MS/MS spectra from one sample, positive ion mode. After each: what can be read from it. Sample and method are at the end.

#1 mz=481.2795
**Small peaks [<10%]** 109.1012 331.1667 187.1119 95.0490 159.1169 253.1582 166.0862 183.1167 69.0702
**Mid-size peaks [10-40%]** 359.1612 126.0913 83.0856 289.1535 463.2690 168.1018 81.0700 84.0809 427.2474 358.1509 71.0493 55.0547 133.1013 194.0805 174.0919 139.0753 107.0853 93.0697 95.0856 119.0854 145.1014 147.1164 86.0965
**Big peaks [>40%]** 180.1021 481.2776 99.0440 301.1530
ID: Losses from the precursor: H2O to 463.2690, 3 H2O to 427.2474. Small ions: 159.1169 C12H15+, 147.1164 C11H15+, 145.1014 C11H13+, 133.1013 C10H13+, 119.0854 C9H11+, 109.1012 C8H13+, 107.0853 C8H11+, 95.0856 C7H11+, 93.0697 C7H9+, 86.0965 C5H12N+, 84.0809 C5H10N+, 83.0856 C6H11+, 81.0700 C6H9+, 71.0493 C4H7O+, 69.0702 C5H9+, 55.0547 C4H7+. Possible markers: 84.0809 (lysine or pipecolate immonium). Tentative formulas, best first: C27H37N4O4+, score 0.10. RT = 245 s

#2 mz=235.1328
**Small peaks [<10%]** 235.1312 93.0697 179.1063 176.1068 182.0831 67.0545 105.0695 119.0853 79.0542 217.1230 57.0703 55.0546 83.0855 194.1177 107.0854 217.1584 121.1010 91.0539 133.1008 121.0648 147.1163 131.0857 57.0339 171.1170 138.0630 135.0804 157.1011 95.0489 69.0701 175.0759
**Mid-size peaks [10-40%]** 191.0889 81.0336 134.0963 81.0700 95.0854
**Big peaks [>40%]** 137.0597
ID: C14H19O3+; most likely C14H18O3 as [M+H]+. No structure assigned. Estimated probability 0.84. RT = 245 s.
Fragment ions: m/z 55.0546 C4H7+ | m/z 57.0703 C4H9+ | m/z 67.0545 C5H7+ | m/z 79.0542 C6H7+ | m/z 81.0336 C5H5O+ | m/z 81.0700 C6H9+ | m/z 83.0855 C6H11+ | m/z 91.0539 C7H7+ | m/z 93.0697 C7H9+ | m/z 95.0854 C7H11+ | m/z 105.0695 C8H9+ | m/z 107.0854 C8H11+ | m/z 119.0853 C9H11+ | m/z 121.1010 C9H13+ | m/z 137.0597 C8H9O2+ (loss of C6H10O) | m/z 179.1063 C11H15O2+ (loss of C3H4O) | m/z 217.1230 C14H17O2+ (loss of H2O) | m/z 235.1312 C14H19O3+ (precursor)

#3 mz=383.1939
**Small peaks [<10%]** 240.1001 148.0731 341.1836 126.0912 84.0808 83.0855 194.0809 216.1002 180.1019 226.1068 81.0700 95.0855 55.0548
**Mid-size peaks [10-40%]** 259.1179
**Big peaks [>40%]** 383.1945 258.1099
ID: Ion formula probably C22H27N2O4+. This scan alone may not settle the call. RT = 245 s

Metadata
Organism or sample type: Homo sapiens
MS platform: Q Exactive
Method: C18 RP UHPLC positive, Q Exactive
Treatment: stored dry (no buffer)
Material: stool
Title: Neurogerm Core buffer-stored samples.
